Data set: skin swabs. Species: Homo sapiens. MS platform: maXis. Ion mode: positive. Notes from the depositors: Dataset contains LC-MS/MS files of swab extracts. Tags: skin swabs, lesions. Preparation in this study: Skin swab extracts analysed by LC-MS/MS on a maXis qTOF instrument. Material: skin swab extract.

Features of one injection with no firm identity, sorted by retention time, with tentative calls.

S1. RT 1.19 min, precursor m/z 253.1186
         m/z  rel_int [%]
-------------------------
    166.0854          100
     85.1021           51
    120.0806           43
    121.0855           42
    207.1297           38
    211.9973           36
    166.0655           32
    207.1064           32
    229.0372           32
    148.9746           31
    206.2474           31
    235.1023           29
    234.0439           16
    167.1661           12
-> By mass alone: 121.0855 C5H13O3+, 85.1021 C6H13+. Tentative formulas, best first: C12H17N2O4+ (43% of fragment height).

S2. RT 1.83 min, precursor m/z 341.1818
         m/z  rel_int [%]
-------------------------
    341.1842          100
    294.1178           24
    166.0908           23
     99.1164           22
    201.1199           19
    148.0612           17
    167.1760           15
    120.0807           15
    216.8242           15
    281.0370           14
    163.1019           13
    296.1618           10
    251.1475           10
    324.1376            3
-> Losses from the precursor: CH3NO to 296.1618. By mass alone: 99.1164 C7H15+.

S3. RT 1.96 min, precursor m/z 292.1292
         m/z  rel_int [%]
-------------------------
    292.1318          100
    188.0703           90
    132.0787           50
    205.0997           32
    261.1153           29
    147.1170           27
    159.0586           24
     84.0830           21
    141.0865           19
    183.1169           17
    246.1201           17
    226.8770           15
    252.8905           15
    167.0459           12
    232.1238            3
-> Ion formula probably C14H18N3O4+.

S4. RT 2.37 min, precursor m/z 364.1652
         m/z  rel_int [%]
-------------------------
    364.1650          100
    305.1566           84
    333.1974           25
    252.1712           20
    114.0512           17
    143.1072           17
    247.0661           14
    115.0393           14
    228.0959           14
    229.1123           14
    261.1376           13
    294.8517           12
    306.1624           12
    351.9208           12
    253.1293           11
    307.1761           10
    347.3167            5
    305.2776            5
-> Tentative formulas, best first: C19H27NO4P+ (69% of fragment height).

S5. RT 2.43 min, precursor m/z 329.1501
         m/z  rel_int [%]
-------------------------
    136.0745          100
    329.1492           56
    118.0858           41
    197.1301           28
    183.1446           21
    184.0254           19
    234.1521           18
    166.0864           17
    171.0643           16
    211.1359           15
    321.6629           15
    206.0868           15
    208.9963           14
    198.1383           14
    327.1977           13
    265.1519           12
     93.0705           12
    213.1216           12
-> By mass alone: 118.0858 C5H12NO2+, 93.0705 C7H9+.

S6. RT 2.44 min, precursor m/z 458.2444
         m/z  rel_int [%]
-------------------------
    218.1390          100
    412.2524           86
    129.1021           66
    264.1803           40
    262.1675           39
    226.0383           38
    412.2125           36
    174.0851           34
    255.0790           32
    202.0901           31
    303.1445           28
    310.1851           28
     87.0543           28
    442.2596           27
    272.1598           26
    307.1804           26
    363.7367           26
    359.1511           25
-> By mass alone: 174.0851 C6H12N3O3+, 87.0543 C3H7N2O+.

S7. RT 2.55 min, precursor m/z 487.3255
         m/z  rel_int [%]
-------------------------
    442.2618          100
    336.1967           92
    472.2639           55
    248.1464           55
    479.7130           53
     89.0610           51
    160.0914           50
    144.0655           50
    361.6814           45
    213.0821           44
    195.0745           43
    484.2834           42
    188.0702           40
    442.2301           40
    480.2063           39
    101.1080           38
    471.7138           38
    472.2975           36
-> By mass alone: 101.1080 C5H13N2+, 89.0610 C4H9O2+.

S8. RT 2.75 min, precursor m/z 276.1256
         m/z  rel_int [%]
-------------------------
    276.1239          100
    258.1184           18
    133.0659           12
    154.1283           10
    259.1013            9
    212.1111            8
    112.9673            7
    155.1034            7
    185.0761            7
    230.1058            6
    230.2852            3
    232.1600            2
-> Losses from the precursor: NH3 to 259.1013, CH2O2 + H2O to 212.1111.

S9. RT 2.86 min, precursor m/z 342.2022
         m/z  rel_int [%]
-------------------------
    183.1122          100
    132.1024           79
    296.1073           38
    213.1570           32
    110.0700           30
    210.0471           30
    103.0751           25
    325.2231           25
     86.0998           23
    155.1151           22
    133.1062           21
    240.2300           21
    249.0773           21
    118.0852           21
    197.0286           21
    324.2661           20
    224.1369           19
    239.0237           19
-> Losses from the precursor: C5H7NO3 to 213.1570. By mass alone: 118.0852 C5H12NO2+.

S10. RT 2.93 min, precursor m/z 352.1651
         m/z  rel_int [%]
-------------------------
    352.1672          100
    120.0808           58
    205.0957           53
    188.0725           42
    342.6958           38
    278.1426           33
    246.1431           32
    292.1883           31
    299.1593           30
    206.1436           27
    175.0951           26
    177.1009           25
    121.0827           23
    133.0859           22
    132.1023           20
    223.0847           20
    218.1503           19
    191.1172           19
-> Ion formula probably C20H22N3O3+.
Ranked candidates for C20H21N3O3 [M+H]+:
H-phe-trp-oh, NC(Cc1ccccc1)C(=O)NC(Cc1c[nH]c2ccccc12)C(=O)O, p=19%
CC(C=Cc1ccc2c(c1)OCO2)=NNC(=O)CNc1ccc(C)cc1, p=3%
none of these, p=78%
Peaks:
m/z 120.0808 C8H10N+
m/z 132.1023 C6H14NO2+
m/z 177.1009 C10H13N2O+ loss of C10H9NO2
m/z 188.0725 C11H10NO2+ loss of C9H12N2O
m/z 191.1172 C11H15N2O+ loss of C9H7NO2
m/z 205.0957 C11H13N2O2+ loss of C9H9NO
m/z 223.0847 C14H11N2O+ loss of C6H11NO2
m/z 352.1672 C20H22N3O3+ precursor

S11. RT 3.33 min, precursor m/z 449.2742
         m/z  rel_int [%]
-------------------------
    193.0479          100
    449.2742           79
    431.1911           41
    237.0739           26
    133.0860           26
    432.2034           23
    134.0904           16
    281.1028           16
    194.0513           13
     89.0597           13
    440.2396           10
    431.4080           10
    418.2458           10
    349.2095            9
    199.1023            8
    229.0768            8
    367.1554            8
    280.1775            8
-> By mass alone: 89.0597 C4H9O2+.

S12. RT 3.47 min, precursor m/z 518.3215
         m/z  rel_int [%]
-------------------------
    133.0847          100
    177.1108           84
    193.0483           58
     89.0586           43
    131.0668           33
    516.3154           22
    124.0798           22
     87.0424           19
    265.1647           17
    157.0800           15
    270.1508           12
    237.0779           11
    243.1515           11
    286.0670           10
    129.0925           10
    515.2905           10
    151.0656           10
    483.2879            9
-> Ion formula probably C22H48NO12+. This spectrum alone may not be enough to confirm it.
Ranked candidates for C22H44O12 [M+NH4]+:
COC(=O)CCOCCOCCOCCOCCOCCOCCOCCOCCOCCO, p=26%
none of these, p=74%
Peaks:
m/z 87.0424 C4H7O2+
m/z 89.0586 C4H9O2+
m/z 129.0925 C7H13O2+
m/z 133.0847 C6H13O3+
m/z 177.1108 C8H17O4+
m/z 193.0483 C10H9O4+
m/z 265.1647 C12H25O6+
m/z 270.1508 C17H20NO2+

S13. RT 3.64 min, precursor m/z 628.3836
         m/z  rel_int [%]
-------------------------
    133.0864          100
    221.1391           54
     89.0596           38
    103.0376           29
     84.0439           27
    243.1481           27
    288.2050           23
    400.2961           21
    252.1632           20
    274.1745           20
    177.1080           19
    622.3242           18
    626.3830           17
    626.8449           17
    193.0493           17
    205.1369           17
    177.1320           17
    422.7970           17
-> By mass alone: 103.0376 C4H7O3+, 89.0596 C4H9O2+.

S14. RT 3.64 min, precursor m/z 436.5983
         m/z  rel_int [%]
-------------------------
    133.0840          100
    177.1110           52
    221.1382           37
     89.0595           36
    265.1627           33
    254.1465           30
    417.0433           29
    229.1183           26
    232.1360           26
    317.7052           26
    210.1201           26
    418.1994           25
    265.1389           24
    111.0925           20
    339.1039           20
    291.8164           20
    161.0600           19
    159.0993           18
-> By mass alone: 111.0925 C6H11N2+, 89.0595 C4H9O2+.

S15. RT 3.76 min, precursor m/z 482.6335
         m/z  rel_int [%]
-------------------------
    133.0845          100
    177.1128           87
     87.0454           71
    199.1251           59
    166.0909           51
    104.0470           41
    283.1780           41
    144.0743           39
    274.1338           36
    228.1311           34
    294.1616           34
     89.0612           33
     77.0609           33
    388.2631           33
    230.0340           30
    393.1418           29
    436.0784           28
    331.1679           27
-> By mass alone: 89.0612 C4H9O2+, 87.0454 C4H7O2+, 77.0609 C3H9O2+.

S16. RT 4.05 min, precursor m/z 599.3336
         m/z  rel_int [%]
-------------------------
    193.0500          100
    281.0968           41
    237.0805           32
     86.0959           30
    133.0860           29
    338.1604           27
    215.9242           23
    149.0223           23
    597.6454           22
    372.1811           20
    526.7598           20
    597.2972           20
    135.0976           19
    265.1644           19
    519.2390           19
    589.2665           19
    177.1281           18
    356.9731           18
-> By mass alone: 86.0959 C5H12N+.

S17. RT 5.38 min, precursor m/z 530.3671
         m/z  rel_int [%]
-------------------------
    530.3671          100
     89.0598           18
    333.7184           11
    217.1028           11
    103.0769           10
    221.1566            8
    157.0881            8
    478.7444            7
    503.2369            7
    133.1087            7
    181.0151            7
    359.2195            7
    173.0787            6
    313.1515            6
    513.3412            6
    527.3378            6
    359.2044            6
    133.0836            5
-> Losses from the precursor: NH3 to 513.3412. By mass alone: 103.0769 C5H11O2+, 89.0598 C4H9O2+.

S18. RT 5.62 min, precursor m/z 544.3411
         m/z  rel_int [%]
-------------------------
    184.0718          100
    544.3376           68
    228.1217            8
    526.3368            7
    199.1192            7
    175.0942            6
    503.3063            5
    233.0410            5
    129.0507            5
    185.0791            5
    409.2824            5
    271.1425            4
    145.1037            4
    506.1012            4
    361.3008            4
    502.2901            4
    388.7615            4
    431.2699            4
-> C28H51NO7P+; most likely C28H50NO7P as [M+H]+. No structure assigned. Likely class: Glycerophospholipids.
Peaks:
m/z 175.0942 C8H15O4+
m/z 184.0718 C5H15NO4P+
m/z 185.0791 C9H13O4+
m/z 228.1217 C11H18NO4+
m/z 271.1425 C14H24O3P+
m/z 544.3376 C28H51NO7P+ precursor

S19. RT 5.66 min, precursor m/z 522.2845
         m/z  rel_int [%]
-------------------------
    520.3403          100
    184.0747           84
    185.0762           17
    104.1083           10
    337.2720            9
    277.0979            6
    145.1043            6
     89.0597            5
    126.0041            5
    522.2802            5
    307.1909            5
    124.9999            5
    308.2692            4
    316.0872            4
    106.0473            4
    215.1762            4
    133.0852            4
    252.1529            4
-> By mass alone: 104.1083 C5H14NO+, 89.0597 C4H9O2+.

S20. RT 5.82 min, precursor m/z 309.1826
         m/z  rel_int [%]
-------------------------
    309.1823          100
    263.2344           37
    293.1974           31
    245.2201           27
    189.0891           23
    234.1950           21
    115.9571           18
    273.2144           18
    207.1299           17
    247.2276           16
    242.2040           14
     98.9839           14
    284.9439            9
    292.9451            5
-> Ion formula probably C19H26NaO2+. This ion alone may not settle the call.

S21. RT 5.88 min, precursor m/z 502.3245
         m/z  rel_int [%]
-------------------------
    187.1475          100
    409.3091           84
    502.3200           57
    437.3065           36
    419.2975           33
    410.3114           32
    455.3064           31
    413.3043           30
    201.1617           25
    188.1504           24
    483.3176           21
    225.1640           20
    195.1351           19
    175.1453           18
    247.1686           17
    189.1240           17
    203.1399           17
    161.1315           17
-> Ion formula probably C30H45O6+. The selected precursor is its M+1 isotope peak.

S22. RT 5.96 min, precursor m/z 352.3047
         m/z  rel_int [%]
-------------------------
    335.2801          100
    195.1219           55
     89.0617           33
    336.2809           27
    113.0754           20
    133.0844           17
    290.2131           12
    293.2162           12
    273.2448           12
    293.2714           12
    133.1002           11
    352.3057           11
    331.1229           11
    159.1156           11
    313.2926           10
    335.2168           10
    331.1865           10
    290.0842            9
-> [M+NH4]+ of C18H38O5; a weak lead is 2-[2-[2-(2-decoxyethoxy)ethoxy]ethoxy]ethanol, CCCCCCCCCCOCCOCCOCCOCCO or something close to it.
Ranked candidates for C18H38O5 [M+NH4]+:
2-[2-[2-(2-decoxyethoxy)ethoxy]ethoxy]ethanol, CCCCCCCCCCOCCOCCOCCOCCO, p=60%
none of these, p=40%
Peaks:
m/z 133.1002 C10H13+
m/z 159.1156 C12H15+ loss of C6H27NO5
m/z 195.1219 C8H19O5+ loss of C10H23N
m/z 273.2448 C16H33O3+ loss of C2H9NO2
m/z 335.2801 C18H39O5+ loss of NH3
m/z 352.3057 C18H42NO5+ precursor

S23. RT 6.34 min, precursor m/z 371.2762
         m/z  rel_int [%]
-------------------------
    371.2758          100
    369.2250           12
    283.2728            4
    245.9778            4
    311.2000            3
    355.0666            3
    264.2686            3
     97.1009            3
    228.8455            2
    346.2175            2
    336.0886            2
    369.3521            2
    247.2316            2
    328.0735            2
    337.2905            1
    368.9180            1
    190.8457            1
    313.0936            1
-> Losses from the precursor: H2S to 337.2905. By mass alone: 97.1009 C7H13+.

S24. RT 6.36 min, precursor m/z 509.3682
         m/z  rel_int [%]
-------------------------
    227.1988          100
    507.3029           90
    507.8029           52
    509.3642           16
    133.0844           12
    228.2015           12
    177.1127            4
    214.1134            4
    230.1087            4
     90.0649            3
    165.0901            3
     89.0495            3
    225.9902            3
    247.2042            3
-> [M+H]+ of C26H52O9; a weak lead is CCCCCCCCCCCC(=O)OCCOCCOCCOCCOCCOCCOCCO or something close to it. Much of the strong signal is not assigned to this ion.

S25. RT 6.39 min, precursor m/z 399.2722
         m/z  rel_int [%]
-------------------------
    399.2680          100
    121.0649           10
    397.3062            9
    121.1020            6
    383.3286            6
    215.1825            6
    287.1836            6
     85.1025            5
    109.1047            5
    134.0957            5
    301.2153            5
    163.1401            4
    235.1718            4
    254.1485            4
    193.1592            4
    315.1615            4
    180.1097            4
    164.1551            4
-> By mass alone: 121.1020 C9H13+, 85.1025 C6H13+.
